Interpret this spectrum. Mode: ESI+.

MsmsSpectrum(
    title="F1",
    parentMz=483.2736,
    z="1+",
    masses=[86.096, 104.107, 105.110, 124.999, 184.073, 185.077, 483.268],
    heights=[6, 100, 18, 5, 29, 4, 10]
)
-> Best ion formula, uncertain: C22H44O9P+. Much of the strong signal is not assigned to this ion. RT = 572 s

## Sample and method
Source given for the study: environmental samples
Instrument: LTQ Orbitrap Elite
Sample: material: seawater dissolved organic matter; setting: coastal pier, diel sampling; method: positive mode DDA LC-MS/MS, LTQ Orbitrap Elite; extract: PPL solid-phase extraction
Project: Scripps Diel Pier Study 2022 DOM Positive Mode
